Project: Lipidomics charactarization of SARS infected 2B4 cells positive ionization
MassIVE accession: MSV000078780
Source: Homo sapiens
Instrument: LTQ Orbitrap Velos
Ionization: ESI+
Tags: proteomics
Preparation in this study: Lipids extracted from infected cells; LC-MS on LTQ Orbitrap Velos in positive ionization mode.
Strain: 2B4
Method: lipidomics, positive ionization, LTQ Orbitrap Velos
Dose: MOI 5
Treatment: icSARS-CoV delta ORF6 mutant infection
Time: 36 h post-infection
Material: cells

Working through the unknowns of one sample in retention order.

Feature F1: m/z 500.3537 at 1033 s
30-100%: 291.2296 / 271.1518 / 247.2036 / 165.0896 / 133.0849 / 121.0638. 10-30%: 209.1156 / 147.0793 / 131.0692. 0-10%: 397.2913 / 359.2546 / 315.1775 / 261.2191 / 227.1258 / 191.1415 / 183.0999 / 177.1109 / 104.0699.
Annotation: [M+NH4]+ of C27H46O7; a weak lead is CCCCCCCCCc1ccc(OCCOCCOCCOCCOCCC(=O)OC)cc1 or something close to it. Confidence 0.52.
Candidates for C27H46O7 [M+NH4]+, with the chance of each: CCCCCCCCCc1ccc(OCCOCCOCCOCCOCCC(=O)OC)cc1: 0.41; CCCCCCCCCc1ccc(OCCOCCOCCOCCOCCCC(=O)O)cc1: 0.04; not listed: 0.55
Fragment ions: 315.1775 = C16H27O6+; 291.2296 = C19H31O2+; 271.1518 = C14H23O5+; 247.2036 = C17H27O+; 227.1258 = C12H19O4+; 209.1156 = C12H17O3+; 191.1415 = C13H19O+; 183.0999 = C10H15O3+; 165.0896 = C10H13O2+; 147.0793 = C10H11O+; 131.0692 = C6H11O3+; 121.0638 = C8H9O+

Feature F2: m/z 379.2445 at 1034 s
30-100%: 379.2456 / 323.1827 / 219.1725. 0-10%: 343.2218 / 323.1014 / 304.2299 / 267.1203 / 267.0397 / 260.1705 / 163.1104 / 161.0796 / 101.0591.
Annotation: Best ion formula, uncertain: C22H35O5+. Confidence 0.81.
Candidates for C22H36O6 [M+H-H2O]+, with the chance of each: CC(C)(C)c1cc(CCC(=O)OCC(CO)(CO)CO)cc(C(C)(C)C)c1O: 0.30; not listed: 0.70
Fragment ions: 379.2456 = C22H35O5+ precursor; 323.1827 = C18H27O5+ (loss of C4H8); 267.1203 = C14H19O5+; 219.1725 = C15H23O+; 163.1104 = C11H15O+; 161.0796 = C7H13O4+

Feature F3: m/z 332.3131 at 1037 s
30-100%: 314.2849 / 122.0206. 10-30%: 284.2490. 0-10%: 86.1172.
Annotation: Best ion formula, uncertain: C19H42NO3+. A better scan would help confirm this. Some main peaks are unassigned, so the spectrum may be mixed.

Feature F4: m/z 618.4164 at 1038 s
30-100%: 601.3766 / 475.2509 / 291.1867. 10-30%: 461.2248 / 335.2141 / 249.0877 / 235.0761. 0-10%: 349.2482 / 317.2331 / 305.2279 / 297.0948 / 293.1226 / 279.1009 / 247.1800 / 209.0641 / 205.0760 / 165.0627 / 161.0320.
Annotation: The ion is C32H60NO10+. A better scan would help confirm this.

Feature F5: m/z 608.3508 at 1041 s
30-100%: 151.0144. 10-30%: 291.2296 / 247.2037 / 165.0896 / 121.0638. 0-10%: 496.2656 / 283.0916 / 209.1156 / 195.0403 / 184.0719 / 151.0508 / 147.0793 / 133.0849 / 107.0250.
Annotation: Candidate ion formulas, none certain: C29H55NO10P+ 0.83. The first would be C29H54NO10P as [M+H]+. If C29H55NO10P+: assigned ions: 291.2296 C19H31O2+, 247.2037 C17H27O+, 209.1156 C12H17O3+, 195.0403 C6H12O5P+, 184.0719 C5H15NO4P+, 165.0896 C10H13O2+, 151.0508 C5H12O3P+, 151.0144 C4H8O4P+, 147.0793 C10H11O+, 121.0638 C8H9O+. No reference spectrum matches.

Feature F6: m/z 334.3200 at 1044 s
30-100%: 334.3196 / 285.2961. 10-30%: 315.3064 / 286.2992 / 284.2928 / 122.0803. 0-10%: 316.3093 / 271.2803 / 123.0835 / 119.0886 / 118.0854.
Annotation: By mass alone: 122.0803 C4H12NO3+, 118.0854 C5H12NO2+. Formula: undetermined. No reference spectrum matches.

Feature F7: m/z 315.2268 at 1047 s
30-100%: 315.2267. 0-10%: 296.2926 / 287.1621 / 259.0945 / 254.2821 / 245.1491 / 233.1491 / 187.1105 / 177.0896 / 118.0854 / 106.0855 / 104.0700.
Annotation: Best ion formula, uncertain: C19H32NaO2+.

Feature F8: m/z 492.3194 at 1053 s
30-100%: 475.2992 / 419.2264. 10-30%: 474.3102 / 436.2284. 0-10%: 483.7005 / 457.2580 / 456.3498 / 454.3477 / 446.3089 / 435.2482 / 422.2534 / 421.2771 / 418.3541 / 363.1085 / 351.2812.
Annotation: Best ion formula, uncertain: C28H47NO4P+. A better scan would help confirm this.

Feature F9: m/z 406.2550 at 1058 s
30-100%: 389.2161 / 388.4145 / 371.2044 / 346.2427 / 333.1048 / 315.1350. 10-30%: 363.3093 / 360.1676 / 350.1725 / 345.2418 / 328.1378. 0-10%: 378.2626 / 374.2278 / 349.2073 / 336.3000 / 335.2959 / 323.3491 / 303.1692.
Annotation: Best ion formula, uncertain: C23H36NO5+. A better scan would help confirm this. Some main peaks are unassigned, so the spectrum may be mixed.

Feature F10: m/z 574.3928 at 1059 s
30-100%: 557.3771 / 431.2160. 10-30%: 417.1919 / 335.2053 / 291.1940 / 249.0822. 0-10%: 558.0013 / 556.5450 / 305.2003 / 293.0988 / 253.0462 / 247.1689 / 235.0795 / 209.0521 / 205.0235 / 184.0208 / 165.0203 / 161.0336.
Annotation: Best ion formula, uncertain: C30H56NO9+. A better scan would help confirm this. Some main peaks are unassigned, so the spectrum may be mixed.

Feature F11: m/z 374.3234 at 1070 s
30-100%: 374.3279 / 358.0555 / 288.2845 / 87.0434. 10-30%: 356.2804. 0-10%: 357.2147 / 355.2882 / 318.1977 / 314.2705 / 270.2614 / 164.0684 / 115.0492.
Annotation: Best ion formula, uncertain: C21H44NO4+.

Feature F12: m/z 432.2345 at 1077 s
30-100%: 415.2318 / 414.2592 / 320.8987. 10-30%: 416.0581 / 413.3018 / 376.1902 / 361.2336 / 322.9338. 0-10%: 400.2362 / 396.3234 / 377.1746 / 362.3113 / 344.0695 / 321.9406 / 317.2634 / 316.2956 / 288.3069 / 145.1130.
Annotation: Best ion formula, uncertain: C24H34NO6+.

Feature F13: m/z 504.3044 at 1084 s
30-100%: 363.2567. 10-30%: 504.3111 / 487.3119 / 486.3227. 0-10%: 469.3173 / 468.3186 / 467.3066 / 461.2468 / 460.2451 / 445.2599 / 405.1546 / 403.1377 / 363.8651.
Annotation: The ion is C25H47NO7P+. A better scan would help confirm this.

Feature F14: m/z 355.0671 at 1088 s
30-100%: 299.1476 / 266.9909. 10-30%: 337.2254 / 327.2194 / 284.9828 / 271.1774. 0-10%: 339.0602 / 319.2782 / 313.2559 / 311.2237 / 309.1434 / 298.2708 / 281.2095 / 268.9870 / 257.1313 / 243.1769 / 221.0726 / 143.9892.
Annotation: Reads as siloxane background ion. A better scan would help confirm this. Confidence 0.93.

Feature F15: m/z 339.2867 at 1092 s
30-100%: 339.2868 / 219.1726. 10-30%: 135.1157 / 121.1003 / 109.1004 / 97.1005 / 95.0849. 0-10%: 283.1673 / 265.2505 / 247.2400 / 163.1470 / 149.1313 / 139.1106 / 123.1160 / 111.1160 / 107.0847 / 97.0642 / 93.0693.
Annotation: The ion is C21H39O3+. Confidence 1.00.
Fragment ions: 339.2868 = C21H39O3+ precursor; 265.2505 = C18H33O+ (loss of C3H6O2); 247.2400 = C18H31+ (loss of C3H8O3); 163.1470 = C12H19+; 149.1313 = C11H17+; 139.1106 = C9H15O+; 135.1157 = C10H15+; 123.1160 = C9H15+; 121.1003 = C9H13+; 111.1160 = C8H15+; 109.1004 = C8H13+; 107.0847 = C8H11+; 97.1005 = C7H13+; 97.0642 = C6H9O+; 95.0849 = C7H11+; 93.0693 = C7H9+

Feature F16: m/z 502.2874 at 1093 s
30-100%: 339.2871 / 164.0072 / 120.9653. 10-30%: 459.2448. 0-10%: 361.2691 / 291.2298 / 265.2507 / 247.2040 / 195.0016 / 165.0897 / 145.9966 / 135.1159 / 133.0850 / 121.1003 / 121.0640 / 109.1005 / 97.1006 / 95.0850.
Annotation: Likely formula C23H46NO7P ([M+Na]+, ion C23H46NNaO7P+). Class: Glycerophospholipids. Confidence 0.96.
Fragment ions: 459.2448 = C21H41NaO7P+ (loss of C2H5N); 361.2691 = C21H38NaO3+; 339.2871 = C21H39O3+; 291.2298 = C19H31O2+; 247.2040 = C17H27O+; 195.0016 = C3H9NaO6P+; 165.0897 = C10H13O2+; 164.0072 = C2H8NNaO4P+; 133.0850 = C6H13O3+; 121.1003 = C9H13+; 121.0640 = C8H9O+; 95.0850 = C7H11+

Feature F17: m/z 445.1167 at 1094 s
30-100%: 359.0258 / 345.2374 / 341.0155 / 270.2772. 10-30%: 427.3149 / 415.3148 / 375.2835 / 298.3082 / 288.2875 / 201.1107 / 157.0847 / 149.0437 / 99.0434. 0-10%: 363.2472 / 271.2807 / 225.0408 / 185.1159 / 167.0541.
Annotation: Reads as siloxane background ion. Confidence 0.95.

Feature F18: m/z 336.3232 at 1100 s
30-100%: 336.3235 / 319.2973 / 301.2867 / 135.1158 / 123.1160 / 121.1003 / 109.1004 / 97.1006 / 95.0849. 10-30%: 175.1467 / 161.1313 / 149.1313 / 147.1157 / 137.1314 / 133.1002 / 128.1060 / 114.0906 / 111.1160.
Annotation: Tentatively the lipid FA 22:2 amide (C22H41NO, [M+H]+). Confidence 0.80.
Fragment ions: 336.3235 = C22H42NO+ precursor; 319.2973 = C22H39O+ (loss of NH3); 301.2867 = C22H37+ (loss of H2O + NH3); 175.1467 = C13H19+; 161.1313 = C12H17+; 149.1313 = C11H17+; 147.1157 = C11H15+; 137.1314 = C10H17+; 135.1158 = C10H15+; 133.1002 = C10H13+; 128.1060 = C7H14NO+; 123.1160 = C9H15+; 121.1003 = C9H13+; 114.0906 = C6H12NO+; 111.1160 = C8H15+; 109.1004 = C8H13+; 97.1006 = C7H13+; 95.0849 = C7H11+

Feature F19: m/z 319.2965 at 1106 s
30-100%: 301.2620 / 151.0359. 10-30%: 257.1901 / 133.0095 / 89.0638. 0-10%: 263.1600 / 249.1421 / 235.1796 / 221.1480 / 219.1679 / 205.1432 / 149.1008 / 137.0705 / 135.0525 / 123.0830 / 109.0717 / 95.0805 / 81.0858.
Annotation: The ion is C22H39O+. A better scan would help confirm this. Some main peaks are unassigned, so the spectrum may be mixed.

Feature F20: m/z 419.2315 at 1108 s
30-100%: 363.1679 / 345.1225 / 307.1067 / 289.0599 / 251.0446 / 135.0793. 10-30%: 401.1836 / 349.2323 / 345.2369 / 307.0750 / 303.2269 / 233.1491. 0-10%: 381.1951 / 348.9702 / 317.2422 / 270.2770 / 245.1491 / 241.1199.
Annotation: Likely formula C24H35O4P ([M+H]+, ion C24H36O4P+).

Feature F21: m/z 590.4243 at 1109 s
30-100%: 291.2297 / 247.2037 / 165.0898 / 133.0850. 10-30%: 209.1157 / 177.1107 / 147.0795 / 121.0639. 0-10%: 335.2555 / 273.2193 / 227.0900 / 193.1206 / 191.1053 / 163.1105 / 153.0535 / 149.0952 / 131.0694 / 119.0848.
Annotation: [M+NH4]+ of C31H56O9; a weak lead is CCCCCCCCCc1ccc(OCCOCCOCCOCCOCCOCCOCCOCCO)cc1 or something close to it. Confidence 0.52.
Candidates for C31H56O9 [M+NH4]+, with the chance of each: CCCCCCCCCc1ccc(OCCOCCOCCOCCOCCOCCOCCOCCO)cc1: 0.17; CCCCCCC(C)(C)c1ccc(OCCOCCOCCOCCOCCOCCOCCOCCO)cc1: 0.06; CCC(C)CCC(CC)c1ccc(OCCOCCOCCOCCOCCOCCOCCOCCO)cc1: 0.04; CCCCC(CCCC)c1ccc(OCCOCCOCCOCCOCCOCCOCCOCCO)cc1: 0.04; CCCCCC(C)(CC)c1ccc(OCCOCCOCCOCCOCCOCCOCCOCCO)cc1: 0.03; not listed: 0.66
Fragment ions: 291.2297 = C19H31O2+; 273.2193 = C19H29O+; 247.2037 = C17H27O+; 227.0900 = C11H15O5+; 209.1157 = C12H17O3+; 191.1053 = C12H15O2+; 165.0898 = C10H13O2+; 153.0535 = C8H9O3+; 149.0952 = C10H13O+; 147.0795 = C10H11O+; 131.0694 = C6H11O3+; 121.0639 = C8H9O+

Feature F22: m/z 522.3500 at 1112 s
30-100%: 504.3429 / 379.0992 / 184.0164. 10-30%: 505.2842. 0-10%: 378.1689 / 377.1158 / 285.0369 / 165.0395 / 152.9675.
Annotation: The ion is C26H53NO7P+. A better scan would help confirm this.

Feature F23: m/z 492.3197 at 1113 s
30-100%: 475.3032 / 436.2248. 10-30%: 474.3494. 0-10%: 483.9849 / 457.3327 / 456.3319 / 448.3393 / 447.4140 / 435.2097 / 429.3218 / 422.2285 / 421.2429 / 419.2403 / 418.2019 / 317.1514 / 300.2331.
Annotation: Best ion formula, uncertain: C28H47NO4P+. Another ion of the same compound would help confirm this. Some main peaks are unassigned, so the spectrum may be mixed.

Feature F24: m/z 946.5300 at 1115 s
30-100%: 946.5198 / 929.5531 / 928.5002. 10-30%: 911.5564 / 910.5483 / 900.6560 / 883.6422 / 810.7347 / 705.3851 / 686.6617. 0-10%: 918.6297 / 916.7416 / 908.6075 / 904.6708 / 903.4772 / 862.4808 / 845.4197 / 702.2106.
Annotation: Best ion formula, uncertain: C47H80NO18+. A better scan would help confirm this. Some main peaks are unassigned, so the spectrum may be mixed.

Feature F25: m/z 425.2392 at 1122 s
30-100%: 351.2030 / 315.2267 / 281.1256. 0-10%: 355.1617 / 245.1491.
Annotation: Candidate ion formulas, none certain: C21H39NaO5P+ 0.18. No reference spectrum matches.
